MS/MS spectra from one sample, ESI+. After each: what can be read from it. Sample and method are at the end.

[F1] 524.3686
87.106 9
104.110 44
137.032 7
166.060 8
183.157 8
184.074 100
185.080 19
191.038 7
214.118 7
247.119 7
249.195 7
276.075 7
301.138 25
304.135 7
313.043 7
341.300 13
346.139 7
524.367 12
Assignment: Tentative composition C26H55NO7P+. Observed at 7.5 min.

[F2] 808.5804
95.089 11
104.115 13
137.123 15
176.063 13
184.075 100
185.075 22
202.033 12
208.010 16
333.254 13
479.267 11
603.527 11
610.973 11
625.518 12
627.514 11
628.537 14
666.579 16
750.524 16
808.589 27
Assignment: Tentative composition C44H84NNaO8P+. Observed at 8.0 min.
Peak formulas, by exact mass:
  184.075 C12H10NO+
  808.589 precursor

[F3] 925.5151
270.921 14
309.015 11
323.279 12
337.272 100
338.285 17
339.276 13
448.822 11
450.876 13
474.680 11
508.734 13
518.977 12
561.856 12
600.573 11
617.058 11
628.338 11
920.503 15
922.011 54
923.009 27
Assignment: Tentative composition C45H83O15P2+. A better scan would help confirm this. Much of the strong signal is not assigned to this ion. Observed at 7.0 min.

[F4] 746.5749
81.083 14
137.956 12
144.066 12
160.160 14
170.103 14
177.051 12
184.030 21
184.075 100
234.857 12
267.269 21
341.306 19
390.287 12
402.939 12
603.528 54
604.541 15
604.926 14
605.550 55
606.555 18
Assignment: Unknown. Observed at 8.4 min.

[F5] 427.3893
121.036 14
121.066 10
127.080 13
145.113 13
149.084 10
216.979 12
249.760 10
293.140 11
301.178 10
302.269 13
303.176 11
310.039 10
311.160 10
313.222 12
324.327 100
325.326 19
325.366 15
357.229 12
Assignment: Tentative composition C25H51N2O3+. Observed at 7.5 min.

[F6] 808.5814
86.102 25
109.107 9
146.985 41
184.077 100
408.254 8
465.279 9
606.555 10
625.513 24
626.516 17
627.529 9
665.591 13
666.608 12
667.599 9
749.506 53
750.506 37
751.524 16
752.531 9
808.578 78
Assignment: The ion is C44H84NNaO8P+. Observed at 9.1 min.
Peak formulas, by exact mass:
  408.254 C26H34NO3+
  667.599 C43H80NaO3+
  749.506 C41H75NaO8P+
  750.506 C40H74NNaO8P+
  751.524 C41H77NaO8P+
  808.578 precursor

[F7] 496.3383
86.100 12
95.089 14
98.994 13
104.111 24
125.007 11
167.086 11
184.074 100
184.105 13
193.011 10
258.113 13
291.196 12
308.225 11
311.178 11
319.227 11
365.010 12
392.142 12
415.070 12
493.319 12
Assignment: Tentative composition C24H51NO7P+. Observed at 6.8 min.

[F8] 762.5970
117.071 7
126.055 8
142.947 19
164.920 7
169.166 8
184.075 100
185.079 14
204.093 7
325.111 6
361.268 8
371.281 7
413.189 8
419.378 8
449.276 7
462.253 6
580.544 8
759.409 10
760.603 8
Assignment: Tentative composition C42H85NO8P+. The call may need more than this one scan. Observed at 7.9 min.
Peak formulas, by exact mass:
  126.055 C6H8NO2+
  184.075 C12H10NO+
  371.281 C21H39O5+
  580.544 C40H70NO+

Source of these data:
Instrument: maXis
Preparation in this study: Frozen duodenum extracted with methanol-water (7:3); reverse-phase C18 LC-MS on a Bruker maXis impact HD, electrospray positive mode.
This injection: method: C18 reverse phase, ESI positive, maXis impact HD; run type: pooled QC
Data set: GF vs. SPF Mouse Duodenum
